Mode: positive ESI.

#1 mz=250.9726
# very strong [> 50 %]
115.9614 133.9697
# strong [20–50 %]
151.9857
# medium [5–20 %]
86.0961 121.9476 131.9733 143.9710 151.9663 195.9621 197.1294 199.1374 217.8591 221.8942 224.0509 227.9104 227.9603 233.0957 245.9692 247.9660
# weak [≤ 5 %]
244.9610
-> Likely inorganic or metal-containing ion. A better scan would help confirm this. (p = 0.78). Retention 742 s.

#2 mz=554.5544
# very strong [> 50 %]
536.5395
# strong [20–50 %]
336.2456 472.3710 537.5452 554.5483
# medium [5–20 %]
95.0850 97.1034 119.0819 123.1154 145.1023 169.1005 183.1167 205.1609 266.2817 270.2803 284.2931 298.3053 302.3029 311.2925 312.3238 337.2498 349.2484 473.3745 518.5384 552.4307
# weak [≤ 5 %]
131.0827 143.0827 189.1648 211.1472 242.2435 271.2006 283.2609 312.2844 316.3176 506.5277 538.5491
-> Fragments with one fitting formula: 169.1005 C13H13+, 95.0850 C7H11+. No confident formula. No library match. Retention 719 s.

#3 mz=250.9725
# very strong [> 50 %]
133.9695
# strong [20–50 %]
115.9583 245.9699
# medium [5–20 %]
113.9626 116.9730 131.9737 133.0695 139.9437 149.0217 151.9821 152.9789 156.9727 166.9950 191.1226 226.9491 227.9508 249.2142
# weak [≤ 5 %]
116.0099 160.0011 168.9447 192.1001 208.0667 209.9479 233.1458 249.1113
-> Likely inorganic or metal-containing ion. (p = 0.80). Retention 683 s.

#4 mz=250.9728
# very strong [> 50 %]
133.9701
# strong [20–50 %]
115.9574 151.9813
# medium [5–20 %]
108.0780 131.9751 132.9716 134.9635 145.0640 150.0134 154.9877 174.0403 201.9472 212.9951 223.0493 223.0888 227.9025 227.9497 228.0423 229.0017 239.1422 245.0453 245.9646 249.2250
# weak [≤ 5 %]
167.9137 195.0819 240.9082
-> Likely inorganic or metal-containing ion. A better scan would help confirm this. (p = 0.78). Retention 681 s.

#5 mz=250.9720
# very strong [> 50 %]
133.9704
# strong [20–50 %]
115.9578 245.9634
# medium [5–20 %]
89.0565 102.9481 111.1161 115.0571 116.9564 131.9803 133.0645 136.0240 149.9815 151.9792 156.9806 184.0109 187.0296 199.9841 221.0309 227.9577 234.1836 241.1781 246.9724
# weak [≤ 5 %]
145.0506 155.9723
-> Likely inorganic or metal-containing ion. (p = 0.65). Retention 684 s.

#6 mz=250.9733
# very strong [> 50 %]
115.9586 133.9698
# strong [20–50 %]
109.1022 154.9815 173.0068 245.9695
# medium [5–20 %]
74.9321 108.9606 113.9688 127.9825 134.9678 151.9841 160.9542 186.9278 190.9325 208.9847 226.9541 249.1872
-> Likely inorganic or metal-containing ion. (p = 0.65). Retention 686 s.

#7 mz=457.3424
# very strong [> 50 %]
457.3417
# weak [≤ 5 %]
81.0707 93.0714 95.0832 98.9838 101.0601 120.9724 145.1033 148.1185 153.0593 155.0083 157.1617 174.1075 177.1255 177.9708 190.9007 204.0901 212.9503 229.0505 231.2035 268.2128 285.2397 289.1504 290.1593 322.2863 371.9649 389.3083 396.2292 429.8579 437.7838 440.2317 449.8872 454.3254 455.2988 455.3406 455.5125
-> Tentative composition C24H51NaO4P+. This ion alone may not settle the call. Retention 727 s.

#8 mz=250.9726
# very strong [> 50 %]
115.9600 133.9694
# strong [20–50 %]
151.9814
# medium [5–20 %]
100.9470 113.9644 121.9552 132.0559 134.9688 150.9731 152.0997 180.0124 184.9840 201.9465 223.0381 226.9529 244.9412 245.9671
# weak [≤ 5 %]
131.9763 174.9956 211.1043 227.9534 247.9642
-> Likely inorganic or metal-containing ion. (p = 0.80). Retention 682 s.

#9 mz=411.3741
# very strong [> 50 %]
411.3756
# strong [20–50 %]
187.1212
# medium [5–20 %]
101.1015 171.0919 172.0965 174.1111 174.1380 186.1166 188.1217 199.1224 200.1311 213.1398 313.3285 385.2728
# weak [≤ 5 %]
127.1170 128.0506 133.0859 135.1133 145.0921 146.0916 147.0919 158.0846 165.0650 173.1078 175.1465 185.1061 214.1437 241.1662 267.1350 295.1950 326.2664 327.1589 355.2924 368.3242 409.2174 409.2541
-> Fragments with one fitting formula: 172.0965 C8H14NO3+, 146.0916 C5H12N3O2+, 133.0859 C6H13O3+. No confident formula. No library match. Retention 717 s.

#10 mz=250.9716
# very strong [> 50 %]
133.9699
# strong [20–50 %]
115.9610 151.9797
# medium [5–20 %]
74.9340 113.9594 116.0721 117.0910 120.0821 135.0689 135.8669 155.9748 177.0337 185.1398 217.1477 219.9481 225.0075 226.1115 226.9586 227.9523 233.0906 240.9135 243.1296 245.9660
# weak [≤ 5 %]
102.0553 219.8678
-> Likely inorganic or metal-containing ion. (p = 0.80). Retention 682 s.

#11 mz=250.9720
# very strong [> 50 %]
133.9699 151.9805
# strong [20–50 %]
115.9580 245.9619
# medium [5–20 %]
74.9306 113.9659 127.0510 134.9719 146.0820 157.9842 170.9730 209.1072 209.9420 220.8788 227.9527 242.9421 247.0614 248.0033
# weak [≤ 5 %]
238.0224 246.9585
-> Likely inorganic or metal-containing ion. (p = 0.80). Retention 681 s.

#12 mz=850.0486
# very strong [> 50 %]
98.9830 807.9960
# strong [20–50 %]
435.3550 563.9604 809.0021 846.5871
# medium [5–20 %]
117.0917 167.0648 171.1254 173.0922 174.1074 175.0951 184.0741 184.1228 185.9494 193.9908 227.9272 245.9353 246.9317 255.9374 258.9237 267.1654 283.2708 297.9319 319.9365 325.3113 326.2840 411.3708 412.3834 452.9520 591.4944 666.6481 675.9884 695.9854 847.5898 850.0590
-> Fragments with one fitting formula: 173.0922 C7H13N2O3+. No confident formula. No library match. Retention 716 s.

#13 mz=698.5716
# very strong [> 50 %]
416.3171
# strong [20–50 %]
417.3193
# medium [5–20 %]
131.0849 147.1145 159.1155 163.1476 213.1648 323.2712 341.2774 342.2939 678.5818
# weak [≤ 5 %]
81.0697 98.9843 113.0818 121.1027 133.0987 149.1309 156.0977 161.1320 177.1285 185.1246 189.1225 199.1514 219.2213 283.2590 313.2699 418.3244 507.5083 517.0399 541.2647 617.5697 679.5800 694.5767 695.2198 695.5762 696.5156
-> Fragments with one fitting formula: 163.1476 C12H19+, 131.0849 C10H11+. No confident formula. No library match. Retention 715 s.

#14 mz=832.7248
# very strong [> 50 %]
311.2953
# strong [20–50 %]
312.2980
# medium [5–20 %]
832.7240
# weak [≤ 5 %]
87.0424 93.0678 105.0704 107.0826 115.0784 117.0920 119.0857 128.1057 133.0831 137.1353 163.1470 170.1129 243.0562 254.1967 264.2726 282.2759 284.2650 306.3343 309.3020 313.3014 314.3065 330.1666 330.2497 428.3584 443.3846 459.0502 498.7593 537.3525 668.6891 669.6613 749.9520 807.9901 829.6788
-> Tentative composition C48H98NO9+. A better scan would help confirm this. Retention 718 s.

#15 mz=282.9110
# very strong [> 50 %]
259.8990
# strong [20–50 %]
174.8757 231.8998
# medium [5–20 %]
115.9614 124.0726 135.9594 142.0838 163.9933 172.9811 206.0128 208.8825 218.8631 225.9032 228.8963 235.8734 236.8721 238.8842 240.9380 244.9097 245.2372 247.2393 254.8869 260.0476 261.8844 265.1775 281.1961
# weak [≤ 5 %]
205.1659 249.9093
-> Likely inorganic or metal-containing ion. (p = 0.65). Retention 741 s.

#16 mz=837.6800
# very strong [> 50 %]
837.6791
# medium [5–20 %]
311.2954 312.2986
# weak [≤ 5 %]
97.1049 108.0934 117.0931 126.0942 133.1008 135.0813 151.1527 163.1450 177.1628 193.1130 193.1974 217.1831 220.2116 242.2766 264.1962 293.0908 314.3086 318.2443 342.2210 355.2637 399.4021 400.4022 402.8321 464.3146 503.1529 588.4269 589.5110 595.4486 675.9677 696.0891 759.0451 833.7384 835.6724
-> Tentative composition C48H94NaO9+. This ion alone may not settle the call. Retention 707 s.

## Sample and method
Organism: Homo sapiens
Instrument: maXis
Sample: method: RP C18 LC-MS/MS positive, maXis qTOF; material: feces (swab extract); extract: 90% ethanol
Dataset: AMG 500 antibiotics 09222016
